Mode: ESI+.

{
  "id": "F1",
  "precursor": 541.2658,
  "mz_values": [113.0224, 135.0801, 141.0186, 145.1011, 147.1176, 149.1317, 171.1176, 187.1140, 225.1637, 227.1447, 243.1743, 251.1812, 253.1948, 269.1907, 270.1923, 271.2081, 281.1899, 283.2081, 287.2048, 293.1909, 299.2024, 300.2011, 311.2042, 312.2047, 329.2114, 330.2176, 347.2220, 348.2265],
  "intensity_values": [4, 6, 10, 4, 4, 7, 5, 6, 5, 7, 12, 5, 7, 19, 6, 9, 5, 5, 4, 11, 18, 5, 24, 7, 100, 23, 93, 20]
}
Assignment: [M+H]+ of C27H40O11; a weak lead is CC12CCC(OC3OC(C(=O)O)C(O)C(O)C3O)CC1CCC1C2C(=O)CC2(C)C1CCC2(O)C(=O)CO or something close to it. (p = 0.51). tR 4.1 min.
Fragment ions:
  347.2220 C21H31O4+
  329.2114 C21H29O3+
  311.2042 C14H31O7+
  293.1909 C21H25O+
  281.1899 C20H25O+
  269.1907 C19H25O+
  253.1948 C19H25+
  243.1743 C17H23O+
  225.1637 C17H21+
  171.1176 C13H15+
  149.1317 C11H17+
  147.1176 C11H15+
  141.0186 C6H5O4+
  135.0801 C9H11O+
  113.0224 C5H5O3+
Candidates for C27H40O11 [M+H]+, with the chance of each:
  CC12CCC(OC3OC(C(=O)O)C(O)C(O)C3O)CC1CCC1C2C(=O)CC2(C)C1CCC2(O)C(=O)CO: 33%
  CC12CCC(O)CC1CCC1C2C(=O)CC2(C)C1CCC2(O)C(=O)COC1OC(C(=O)O)C(O)C(O)C1O: 23%
  other: 44%

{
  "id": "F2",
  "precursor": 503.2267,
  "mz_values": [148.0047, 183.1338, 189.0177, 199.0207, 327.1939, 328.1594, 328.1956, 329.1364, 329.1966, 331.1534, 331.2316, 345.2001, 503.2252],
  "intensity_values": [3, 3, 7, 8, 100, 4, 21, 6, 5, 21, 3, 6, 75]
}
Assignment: Likely formula C25H36O9 ([M+Na]+, ion C25H36NaO9+). (p = 0.89). tR 4.3 min.
Fragment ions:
  503.2252 precursor
  327.1939 C19H28NaO3+
  199.0207 C6H8NaO6+
Candidates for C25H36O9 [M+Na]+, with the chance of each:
  11-Oxo-androsterone glucuronide, CC12CC(=O)C3C(CCC4CC(OC5OC(C(=O)O)C(O)C(O)C5O)CCC43C)C1CCC2=O: 22%
  other: 78%

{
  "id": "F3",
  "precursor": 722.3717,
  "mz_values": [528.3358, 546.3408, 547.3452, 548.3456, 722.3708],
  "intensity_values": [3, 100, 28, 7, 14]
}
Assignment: Likely formula C35H57NO13 ([M+Na]+, ion C35H57NNaO13+). Another ion of the same compound would help confirm this. (p = 0.85). tR 4.3 min.

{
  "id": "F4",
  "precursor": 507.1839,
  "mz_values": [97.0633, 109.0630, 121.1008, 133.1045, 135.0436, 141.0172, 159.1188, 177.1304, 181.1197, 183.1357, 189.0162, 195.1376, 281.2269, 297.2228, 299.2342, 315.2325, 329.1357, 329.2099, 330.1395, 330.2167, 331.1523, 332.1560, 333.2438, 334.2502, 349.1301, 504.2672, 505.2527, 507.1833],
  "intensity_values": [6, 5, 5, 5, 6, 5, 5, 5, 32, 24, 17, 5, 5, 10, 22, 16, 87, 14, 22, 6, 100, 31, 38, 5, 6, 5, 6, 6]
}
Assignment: Likely formula C23H32O11 ([M+Na]+, ion C23H32NaO11+). (p = 0.86). tR 4.4 min.
Fragment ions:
  507.1833 precursor
  349.1301 C18H21O7+
  331.1523 C17H24NaO5+
  329.1357 C17H22NaO5+
  195.1376 C12H19O2+
  189.0162 C8H6NaO4+
  183.1357 C9H20NaO2+
  181.1197 C9H18NaO2+
  141.0172 C6H5O4+
  135.0436 C8H7O2+
  121.1008 C9H13+
  109.0630 C5H10NaO+
  97.0633 C4H10NaO+

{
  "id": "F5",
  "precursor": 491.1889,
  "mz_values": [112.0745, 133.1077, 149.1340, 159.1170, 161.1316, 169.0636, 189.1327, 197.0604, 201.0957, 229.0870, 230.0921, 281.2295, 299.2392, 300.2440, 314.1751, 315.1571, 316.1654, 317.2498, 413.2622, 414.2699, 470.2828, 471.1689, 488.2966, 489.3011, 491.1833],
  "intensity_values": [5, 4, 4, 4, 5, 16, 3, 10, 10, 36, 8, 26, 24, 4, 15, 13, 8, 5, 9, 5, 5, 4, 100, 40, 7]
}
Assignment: Ion formula probably C23H32NaO10+. Much of the strong signal is not assigned to this ion. tR 4.4 min.

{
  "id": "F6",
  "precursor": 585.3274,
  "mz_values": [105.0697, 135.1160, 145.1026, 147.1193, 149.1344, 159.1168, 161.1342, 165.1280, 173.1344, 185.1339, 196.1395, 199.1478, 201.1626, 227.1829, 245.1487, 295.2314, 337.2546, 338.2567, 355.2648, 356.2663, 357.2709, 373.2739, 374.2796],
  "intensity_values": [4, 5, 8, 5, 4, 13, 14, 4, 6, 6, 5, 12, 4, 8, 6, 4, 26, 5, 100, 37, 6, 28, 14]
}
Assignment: [M+H]+ of C30H48O11; a weak lead is Cholic acid glucuronide, CC(CCC(=O)O)C1CCC2C3C(O)CC4CC(OC5OC(C(=O)O)C(O)C(O)C5O)CCC4(C)C3CC(O)C12C or something close to it. This scan alone may not settle the call. (p = 0.54). tR 4.6 min.
Fragment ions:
  373.2739 C24H37O3+
  355.2648 C24H35O2+
  199.1478 C15H19+
  159.1168 C12H15+
  135.1160 C10H15+
  105.0697 C8H9+
Candidates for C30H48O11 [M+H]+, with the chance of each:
  Cholic acid glucuronide, CC(CCC(=O)O)C1CCC2C3C(O)CC4CC(OC5OC(C(=O)O)C(O)C(O)C5O)CCC4(C)C3CC(O)C12C: 12%
  hyocholoyl-24-O-(beta-glucuronate), CC(CCC(=O)OC1OC(C(=O)O)C(O)C(O)C1O)C1CCC2C3C(O)C(O)C4CC(O)CCC4(C)C3CCC12C: 3%
  other: 85%

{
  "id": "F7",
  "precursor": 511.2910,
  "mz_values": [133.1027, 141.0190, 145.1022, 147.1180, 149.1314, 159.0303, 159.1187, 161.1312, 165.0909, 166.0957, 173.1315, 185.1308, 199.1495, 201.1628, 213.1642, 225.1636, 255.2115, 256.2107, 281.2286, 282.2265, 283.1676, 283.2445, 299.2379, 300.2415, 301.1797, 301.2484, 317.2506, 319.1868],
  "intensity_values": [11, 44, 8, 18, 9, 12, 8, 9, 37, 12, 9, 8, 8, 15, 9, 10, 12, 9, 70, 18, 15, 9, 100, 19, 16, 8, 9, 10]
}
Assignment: Ion formula probably C27H43O9+. Another ion of the same compound would help confirm this. (p = 0.88). tR 4.6 min.
Fragment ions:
  301.1797 C19H25O3+
  299.2379 C21H31O+
  255.2115 C19H27+
  225.1636 C17H21+
  213.1642 C16H21+
  201.1628 C15H21+
  173.1315 C13H17+
  165.0909 C10H13O2+
  149.1314 C11H17+
  141.0190 C6H5O4+

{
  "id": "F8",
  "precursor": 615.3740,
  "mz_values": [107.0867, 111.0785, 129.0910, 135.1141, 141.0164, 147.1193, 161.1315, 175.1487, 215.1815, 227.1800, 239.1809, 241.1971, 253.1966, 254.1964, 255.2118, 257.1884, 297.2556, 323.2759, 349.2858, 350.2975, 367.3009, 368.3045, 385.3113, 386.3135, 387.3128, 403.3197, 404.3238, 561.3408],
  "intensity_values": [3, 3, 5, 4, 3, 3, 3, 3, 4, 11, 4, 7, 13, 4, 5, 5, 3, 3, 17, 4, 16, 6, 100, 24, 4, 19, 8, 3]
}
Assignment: Likely formula C32H54O11 ([M+H]+, ion C32H55O11+). This scan alone may not settle the call. (p = 0.87). tR 4.7 min.
Fragment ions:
  403.3197 C26H43O3+
  385.3113 C26H41O2+
  257.1884 C18H25O+
  255.2118 C19H27+
  227.1800 C17H23+
  129.0910 C7H13O2+

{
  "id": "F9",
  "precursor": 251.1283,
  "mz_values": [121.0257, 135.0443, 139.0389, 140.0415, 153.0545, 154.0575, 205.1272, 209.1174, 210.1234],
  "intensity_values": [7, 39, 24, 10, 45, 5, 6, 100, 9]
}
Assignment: Likely formula C14H18O4 ([M+H]+, ion C14H19O4+). (p = 0.79). tR 4.8 min.
Fragment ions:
  209.1174 C12H17O3+ (loss of C2H2O)
  153.0545 C8H9O3+ (loss of C6H10O)
  139.0389 C7H7O3+
  135.0443 C8H7O2+

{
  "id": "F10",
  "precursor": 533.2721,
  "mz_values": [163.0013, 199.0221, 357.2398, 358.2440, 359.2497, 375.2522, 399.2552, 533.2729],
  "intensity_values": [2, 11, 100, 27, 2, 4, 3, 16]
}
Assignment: Likely formula C27H42O9 ([M+Na]+, ion C27H42NaO9+). Class: Steroids and steroid derivatives. (p = 0.89). tR 5.0 min.
Fragment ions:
  533.2729 precursor
  357.2398 C21H34NaO3+
  199.0221 C6H8NaO6+
Candidates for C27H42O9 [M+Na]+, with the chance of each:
  17alpha-hydroxypregnanolone glucuronide, CC(=O)C1(O)CCC2C3CCC4CC(OC5OC(C(=O)O)C(O)C(O)C5O)CCC4(C)C3CCC21C: 8%
  CC12CCC(O)CC1CCC1C2CCC2(C)C(C(=O)COC3OC(C(=O)O)C(O)C(O)C3O)CCC12: 6%
  other: 86%

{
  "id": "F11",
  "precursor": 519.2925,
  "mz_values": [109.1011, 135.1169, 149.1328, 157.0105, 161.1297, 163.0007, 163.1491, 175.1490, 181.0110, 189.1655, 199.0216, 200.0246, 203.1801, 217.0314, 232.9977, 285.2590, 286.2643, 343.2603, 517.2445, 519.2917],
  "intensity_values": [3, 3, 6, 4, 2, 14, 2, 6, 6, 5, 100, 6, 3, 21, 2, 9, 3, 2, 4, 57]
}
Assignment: [M+Na]+ of C27H44O8; probably Pregnanediol glucuronide, CC(O)C1CCC2C3CCC4CC(OC5OC(C(=O)O)C(O)C(O)C5O)CCC4(C)C3CCC12C or a near isomer. Class: Steroids and steroid derivatives. (p = 0.72). tR 5.1 min.
Fragment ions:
  519.2917 precursor
  285.2590 C21H33+
  217.0314 C6H10NaO7+
  199.0216 C6H8NaO6+
  181.0110 C6H6NaO5+
  175.1490 C13H19+
  163.0007 C6H4NaO4+
  157.0105 C4H6NaO5+
  149.1328 C11H17+
Candidates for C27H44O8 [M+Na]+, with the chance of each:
  Pregnanediol glucuronide, CC(O)C1CCC2C3CCC4CC(OC5OC(C(=O)O)C(O)C(O)C5O)CCC4(C)C3CCC12C: 72%
  other: 28%

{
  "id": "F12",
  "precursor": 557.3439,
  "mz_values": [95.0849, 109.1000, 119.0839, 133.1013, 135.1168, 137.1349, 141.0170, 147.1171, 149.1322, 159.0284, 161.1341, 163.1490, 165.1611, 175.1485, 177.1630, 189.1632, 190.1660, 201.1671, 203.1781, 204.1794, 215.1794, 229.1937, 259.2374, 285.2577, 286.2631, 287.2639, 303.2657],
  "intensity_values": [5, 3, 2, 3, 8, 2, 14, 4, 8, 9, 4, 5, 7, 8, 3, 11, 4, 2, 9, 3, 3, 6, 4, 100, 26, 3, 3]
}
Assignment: Likely formula C28H45NO9 ([M+NH4]+, ion C28H49N2O9+). (p = 0.76). tR 5.1 min.
Fragment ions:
  285.2577 C21H33+
  229.1937 C17H25+
  203.1781 C15H23+
  189.1632 C14H21+
  175.1485 C13H19+
  163.1490 C12H19+
  159.0284 C6H7O5+
  149.1322 C11H17+
  147.1171 C11H15+
  135.1168 C10H15+
  95.0849 C7H11+
Candidates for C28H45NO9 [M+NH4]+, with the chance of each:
  CC(OC1OC(C(=O)O)C(O)C(O)C1O)C1CCC2C3CCC4CC(OC(N)=O)CCC4(C)C3CCC12C (in silico): 7%
  CC(OC(N)=O)C1CCC2C3CCC4CC(OC5OC(C(=O)O)C(O)C(O)C5O)CCC4(C)C3CCC12C (in silico): 3%
  other: 90%

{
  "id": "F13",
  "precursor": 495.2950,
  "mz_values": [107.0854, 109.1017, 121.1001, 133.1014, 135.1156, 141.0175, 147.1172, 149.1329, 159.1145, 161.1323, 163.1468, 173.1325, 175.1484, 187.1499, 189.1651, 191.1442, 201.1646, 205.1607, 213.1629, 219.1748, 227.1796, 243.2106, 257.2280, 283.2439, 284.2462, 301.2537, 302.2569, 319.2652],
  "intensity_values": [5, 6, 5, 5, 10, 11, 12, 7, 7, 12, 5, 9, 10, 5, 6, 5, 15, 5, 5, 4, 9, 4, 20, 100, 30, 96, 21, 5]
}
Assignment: Likely formula C27H42O8 ([M+H]+, ion C27H43O8+). tR 5.2 min.

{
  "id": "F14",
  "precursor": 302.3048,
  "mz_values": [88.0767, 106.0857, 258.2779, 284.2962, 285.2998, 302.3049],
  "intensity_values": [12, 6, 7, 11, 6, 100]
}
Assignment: Ion formula C18H40NO2+; adduct and structure open. (p = 1.00). tR 5.9 min.
Fragment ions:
  302.3049 precursor
  284.2962 C18H38NO+ (loss of H2O)
  258.2779 C16H36NO+ (loss of C2H4O)
  106.0857 C4H12NO2+
Candidates, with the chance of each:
  stearic acid, CCCCCCCCCCCCCCCCCC(=O)O as [M+NH4]+: 30%
  2,2'-(Tetradecylimino)diethanol, CCCCCCCCCCCCCCN(CCO)CCO as [M+H]+: 9%
  other: 61%

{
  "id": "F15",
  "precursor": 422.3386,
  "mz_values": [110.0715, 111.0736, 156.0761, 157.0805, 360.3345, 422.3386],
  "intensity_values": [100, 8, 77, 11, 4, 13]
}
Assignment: [M+H]+ of C24H43N3O3; probably His-C18:0, CCCCCCCCCCCCCCCCCC(=O)NC(Cc1ncc[nH]1)C(=O)O or a near isomer. Class: Carboxylic acids and derivatives. (p = 0.74). tR 6.8 min.
Fragment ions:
  422.3386 precursor
  156.0761 C6H10N3O2+
  110.0715 C5H8N3+
Candidates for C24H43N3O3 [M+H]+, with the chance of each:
  His-C18:0, CCCCCCCCCCCCCCCCCC(=O)NC(Cc1ncc[nH]1)C(=O)O: 12%
  3-(1H-imidazol-5-yl)-2-(octadecanoylamino)propanoic acid, CCCCCCCCCCCCCCCCCC(=O)NC(Cc1cnc[nH]1)C(=O)O: 7%
  other: 81%

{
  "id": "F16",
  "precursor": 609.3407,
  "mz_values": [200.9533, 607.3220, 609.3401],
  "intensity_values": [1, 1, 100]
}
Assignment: Ion formula probably C34H50NaO8+. This scan alone may not settle the call. tR 7.5 min.

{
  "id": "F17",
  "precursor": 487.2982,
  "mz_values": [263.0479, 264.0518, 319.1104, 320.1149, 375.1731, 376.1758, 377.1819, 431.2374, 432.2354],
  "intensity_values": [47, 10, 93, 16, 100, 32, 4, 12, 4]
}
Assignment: [M+H]+ of C29H43O4P; best candidate, uncertain: CC(C)(C)c1cc2c(c(C(C)(C)C)c1)OP(=O)(O)Oc1c(cc(C(C)(C)C)cc1C(C)(C)C)C2. (p = 0.53). tR 7.8 min.
Fragment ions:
  375.1731 C21H28O4P+
  319.1104 C17H20O4P+
Candidates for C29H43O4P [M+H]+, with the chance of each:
  CC(C)(C)c1cc2c(c(C(C)(C)C)c1)OP(=O)(O)Oc1c(cc(C(C)(C)C)cc1C(C)(C)C)C2: 53%
  CC(C)(C)c1ccc2c(C(C)(C)C)c1Cc1c(C(C)(C)C)ccc(c1C(C)(C)C)OP(=O)(O)O2: 4%
  COP1(=O)Oc2c(cc(C(C)(C)C)cc2C(C)(C)C)-c2cc(C(C)(C)C)cc(C(C)(C)C)c2O1: 4%
  CC(C)(C)c1cc2c(c(C(C)(C)C)c1)Cc1c(cc(C(C)(C)C)cc1C(C)(C)C)OP(=O)(O)O2: 4%
  other: 35%

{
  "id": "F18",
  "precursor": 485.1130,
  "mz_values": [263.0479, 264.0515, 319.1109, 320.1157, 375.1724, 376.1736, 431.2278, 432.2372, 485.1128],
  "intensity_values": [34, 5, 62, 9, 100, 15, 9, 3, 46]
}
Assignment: Ion formula probably C23H21F3N2NaO3S+. Another ion of the same compound would help confirm this. tR 7.8 min.

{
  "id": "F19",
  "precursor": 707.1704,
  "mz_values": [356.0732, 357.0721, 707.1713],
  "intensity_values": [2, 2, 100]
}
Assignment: Likely siloxane background ion. This scan alone may not settle the call. (p = 0.93). tR 9.6 min.

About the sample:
Organism or sample type: Homo sapiens
Acquired on: maXis
Run details: method: C18 RP-UHPLC, positive, Bruker maXis Impact; material: urine; clinical group: pregnant; treatment: after probiotic supplement
Project: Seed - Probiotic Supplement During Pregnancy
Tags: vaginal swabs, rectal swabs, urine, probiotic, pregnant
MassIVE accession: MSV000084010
